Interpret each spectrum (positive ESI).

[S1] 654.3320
147.1167 123 C11H15+
337.0232 452 C11H15O8P2+
393.0859 250 C15H23O8P2+
469.1172 143 C21H27O8P2+
525.1797 458 C25H35O8P2+
526.1831 149
581.2424 999 C29H43O8P2+ (C4H11N lost)
582.2457 400
637.3048 805 C33H51O8P2+ (NH3 lost)
638.3082 373
-> Tentatively CC(C)(C)c1ccc(OP2(=O)OCC3(CO2)COP(=O)(Oc2ccc(C(C)(C)C)cc2C(C)(C)C)OC3)c(C(C)(C)C)c1 (C33H50O8P2, [M+NH4]+). Confidence 0.64. Retention time: 338 s.
Ranked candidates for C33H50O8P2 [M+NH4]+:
CC(C)(C)c1ccc(OP2(=O)OCC3(CO2)COP(=O)(Oc2ccc(C(C)(C)C)cc2C(C)(C)C)OC3)c(C(C)(C)C)c1, p=64%
something else, p=36%

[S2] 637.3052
83.0497 188 C5H7O+
147.1167 247 C11H15+
337.0233 791 C11H15O8P2+
393.0859 350 C15H23O8P2+
469.1171 206 C21H27O8P2+
525.1799 558 C25H35O8P2+
526.1836 170
581.2425 999 C29H43O8P2+ (C4H8 lost)
582.2457 395
637.3046 313 precursor
-> Ion formula probably C33H51O8P2+. Confidence 0.58. Retention time: 338 s.

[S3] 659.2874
81.0704 988 C6H9+
83.0860 590 C6H11+
93.0713 525
95.0860 999 C7H11+
97.1015 501 C7H13+
107.0859 500 C8H11+
109.1015 813 C8H13+
121.1013 503
125.0961 396 C8H13O+
295.2268 631
-> Tentatively CC(C)(C)c1ccc(OP2(=O)OCC3(CO2)COP(=O)(Oc2ccc(C(C)(C)C)cc2C(C)(C)C)OC3)c(C(C)(C)C)c1 (C33H50O8P2, [M+Na]+). Another ion of the same compound would help confirm this. Confidence 0.60. Retention time: 338 s.

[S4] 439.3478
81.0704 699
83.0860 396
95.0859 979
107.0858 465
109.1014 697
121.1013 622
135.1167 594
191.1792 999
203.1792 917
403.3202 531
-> Fragments with one fitting formula: 109.1014 C8H13+, 107.0858 C8H11+, 95.0859 C7H11+, 83.0860 C6H11+, 81.0704 C6H9+. Retention time: 339 s.

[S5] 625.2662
81.0704 576 C6H9+
95.0859 619 C7H11+
109.1014 470 C8H13+
121.1028 364
151.1116 414 C10H15O+
277.2160 628
279.2315 652
293.2106 999
295.2261 432
625.2655 696 precursor
-> Ion formula probably C35H37N4O7+. This scan alone may not settle the call. Confidence 0.77. Retention time: 340 s.

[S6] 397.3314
81.0704 299 C6H9+
83.0861 290 C6H11+
95.0860 286 C7H11+
97.1016 278 C7H13+
104.0709 221
109.1015 246 C8H13+
333.3146 250 C23H41O+ (CH2O2 + H2O lost)
361.3103 226 C24H41O2+ (2 H2O lost)
379.3202 999 C24H43O3+ (H2O lost)
380.3225 319
-> Likely formula C24H44O4 ([M+H]+, ion C24H45O4+). Confidence 0.82. Retention time: 340 s.

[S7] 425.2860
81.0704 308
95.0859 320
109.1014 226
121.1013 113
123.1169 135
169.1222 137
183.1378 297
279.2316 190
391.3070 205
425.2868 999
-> Fragments with one fitting formula: 123.1169 C9H15+, 109.1014 C8H13+, 95.0859 C7H11+, 81.0704 C6H9+. Retention time: 341 s.

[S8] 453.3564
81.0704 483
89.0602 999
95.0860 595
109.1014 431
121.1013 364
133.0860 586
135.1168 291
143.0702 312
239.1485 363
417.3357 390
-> Losses from the precursor: 2 H2O to 417.3357. Fragments with one fitting formula: 109.1014 C8H13+, 95.0860 C7H11+, 89.0602 C4H9O2+, 81.0704 C6H9+. Retention time: 342 s.

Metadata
Organism listed for the study: Homo sapiens
Mass spectrometer: Q Exactive
Study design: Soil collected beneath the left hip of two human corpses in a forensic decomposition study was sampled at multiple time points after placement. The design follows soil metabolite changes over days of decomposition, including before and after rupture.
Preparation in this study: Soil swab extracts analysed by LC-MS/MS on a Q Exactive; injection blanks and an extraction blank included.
This injection: health: post rupture; material: soil beneath corpse left hip; setting: pine forest; treatment: corpse decomposition; time: 14 days since placement
Title: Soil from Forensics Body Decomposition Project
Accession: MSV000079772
